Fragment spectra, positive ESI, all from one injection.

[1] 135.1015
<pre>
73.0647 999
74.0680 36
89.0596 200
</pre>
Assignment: [M+H]+ of C6H14O3, probably 2-(2-Ethoxyethoxy)ethanol, CCOCCOCCO. Class: Organooxygen compounds. Eluted at 11.0 min.
Peak formulas, by exact mass: 89.0596: C4H9O2+; 73.0647: C4H9O+
Chance of each structure for C6H14O3 [M+H]+: 80% 2-(2-Ethoxyethoxy)ethanol, CCOCCOCCO; 20% something else

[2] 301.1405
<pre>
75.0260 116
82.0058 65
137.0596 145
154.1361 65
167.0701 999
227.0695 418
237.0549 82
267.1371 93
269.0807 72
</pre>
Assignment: Best ion formula, uncertain: C16H22NaO4+. Eluted at 11.0 min.
Peak formulas, by exact mass: 167.0701: C9H11O3+; 137.0596: C8H9O2+

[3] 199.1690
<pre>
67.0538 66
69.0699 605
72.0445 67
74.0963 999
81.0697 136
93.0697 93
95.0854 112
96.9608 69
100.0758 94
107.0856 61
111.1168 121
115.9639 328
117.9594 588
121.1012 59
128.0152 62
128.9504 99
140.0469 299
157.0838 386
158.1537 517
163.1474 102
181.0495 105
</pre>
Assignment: Ion C12H23O2+, likely [M+H]+ of C12H22O2; structure open. Much of the strong signal is not assigned to this ion. Eluted at 11.0 min.

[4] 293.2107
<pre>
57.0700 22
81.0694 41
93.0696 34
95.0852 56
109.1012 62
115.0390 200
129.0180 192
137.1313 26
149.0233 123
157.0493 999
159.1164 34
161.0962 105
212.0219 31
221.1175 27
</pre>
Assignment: The ion is C18H29O3+. A better scan would help confirm this. Much of the strong signal is not assigned to this ion. Eluted at 11.1 min.

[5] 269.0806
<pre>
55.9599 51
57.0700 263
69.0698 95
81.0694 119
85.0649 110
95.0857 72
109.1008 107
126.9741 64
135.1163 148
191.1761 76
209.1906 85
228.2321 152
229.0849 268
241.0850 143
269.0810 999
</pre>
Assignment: The ion is C16H13O4+. Eluted at 11.1 min.

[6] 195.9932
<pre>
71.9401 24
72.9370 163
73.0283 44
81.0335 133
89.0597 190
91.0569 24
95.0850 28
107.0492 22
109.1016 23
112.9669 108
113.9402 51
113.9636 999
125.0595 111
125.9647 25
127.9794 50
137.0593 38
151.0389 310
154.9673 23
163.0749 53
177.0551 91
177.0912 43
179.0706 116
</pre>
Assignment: Probably not a sample metabolite as such: iron adduct ion, FeC6H8N2O2+. Eluted at 11.1 min.

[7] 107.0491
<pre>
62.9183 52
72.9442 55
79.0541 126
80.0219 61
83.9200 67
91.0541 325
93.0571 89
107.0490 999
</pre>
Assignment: The ion is C7H7O+. Eluted at 11.1 min.

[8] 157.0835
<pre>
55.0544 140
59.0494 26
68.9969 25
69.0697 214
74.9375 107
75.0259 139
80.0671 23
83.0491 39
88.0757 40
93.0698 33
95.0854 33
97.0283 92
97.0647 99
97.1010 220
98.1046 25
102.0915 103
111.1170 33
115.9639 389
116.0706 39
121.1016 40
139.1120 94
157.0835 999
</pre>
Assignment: Best ion formula, uncertain: C6H14NaO3+. This spectrum alone may not be enough to confirm it. Eluted at 11.1 min.

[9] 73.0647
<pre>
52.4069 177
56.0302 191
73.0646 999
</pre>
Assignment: The ion is C4H9O+. A better scan would help confirm this. Eluted at 11.1 min.

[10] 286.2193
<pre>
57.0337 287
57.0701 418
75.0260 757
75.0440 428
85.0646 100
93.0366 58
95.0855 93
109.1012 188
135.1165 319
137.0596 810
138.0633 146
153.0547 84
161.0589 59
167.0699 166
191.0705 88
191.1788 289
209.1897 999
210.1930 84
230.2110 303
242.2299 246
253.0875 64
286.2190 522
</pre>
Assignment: Neutral losses: CO2 to 242.2299. Small ions: 109.1012 C8H13+, 95.0855 C7H11+, 85.0646 C5H9O+, 75.0440 C3H7O2+, 57.0701 C4H9+, 57.0337 C3H5O+. Eluted at 11.1 min.

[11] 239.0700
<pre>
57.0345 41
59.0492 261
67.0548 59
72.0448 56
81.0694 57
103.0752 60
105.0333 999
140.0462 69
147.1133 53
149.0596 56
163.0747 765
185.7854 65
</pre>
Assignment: The ion is C15H11O3+. Eluted at 11.2 min.

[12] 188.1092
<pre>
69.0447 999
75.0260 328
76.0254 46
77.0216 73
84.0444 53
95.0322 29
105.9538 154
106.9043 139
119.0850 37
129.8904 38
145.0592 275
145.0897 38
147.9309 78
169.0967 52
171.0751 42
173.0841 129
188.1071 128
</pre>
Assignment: Small ions: 84.0444 C4H6NO+. Eluted at 11.2 min.

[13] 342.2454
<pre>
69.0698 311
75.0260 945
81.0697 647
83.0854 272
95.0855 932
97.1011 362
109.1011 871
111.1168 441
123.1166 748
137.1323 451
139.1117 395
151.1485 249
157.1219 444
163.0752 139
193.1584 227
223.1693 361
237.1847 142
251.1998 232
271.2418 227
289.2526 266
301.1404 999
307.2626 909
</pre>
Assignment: Small ions: 151.1485 C11H19+, 139.1117 C9H15O+, 137.1323 C10H17+, 123.1166 C9H15+, 111.1168 C8H15+, 109.1011 C8H13+, 97.1011 C7H13+, 95.0855 C7H11+, 83.0854 C6H11+, 81.0697 C6H9+, 69.0698 C5H9+. Eluted at 11.2 min.

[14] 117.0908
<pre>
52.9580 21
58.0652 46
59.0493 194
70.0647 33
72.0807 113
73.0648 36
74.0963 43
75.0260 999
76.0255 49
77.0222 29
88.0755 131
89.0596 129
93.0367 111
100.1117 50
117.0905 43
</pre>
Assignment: The ion is C6H13O2+. Another ion of the same compound would help confirm this. Much of the strong signal is not assigned to this ion. Eluted at 11.2 min.

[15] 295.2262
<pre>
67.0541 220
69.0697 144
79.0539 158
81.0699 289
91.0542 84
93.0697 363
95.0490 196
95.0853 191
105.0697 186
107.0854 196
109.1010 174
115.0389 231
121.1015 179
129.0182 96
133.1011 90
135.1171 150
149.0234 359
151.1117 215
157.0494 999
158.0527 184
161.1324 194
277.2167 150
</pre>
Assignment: Best ion formula, uncertain: C18H31O3+. Eluted at 11.2 min.
Peak formulas, by exact mass: 277.2167: C18H29O2+; 161.1324: C12H17+; 151.1117: C10H15O+; 135.1171: C10H15+; 133.1011: C10H13+; 121.1015: C9H13+; 115.0389: C5H7O3+; 109.1010: C8H13+; 107.0854: C8H11+; 105.0697: C8H9+; 95.0853: C7H11+; 95.0490: C6H7O+; 93.0697: C7H9+; 91.0542: C7H7+; 81.0699: C6H9+; 79.0539: C6H7+; 69.0697: C5H9+; 67.0541: C5H7+

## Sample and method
Organisms in the study include: Aspergillaceae sp., Meruliaceae sp.
Instrument: Q Exactive Plus
Preparation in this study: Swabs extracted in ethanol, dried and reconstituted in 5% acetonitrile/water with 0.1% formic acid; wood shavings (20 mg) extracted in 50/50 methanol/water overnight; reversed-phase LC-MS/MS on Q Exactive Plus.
Extract: 50/50 methanol/water
Material: unwetted wood shavings
Study: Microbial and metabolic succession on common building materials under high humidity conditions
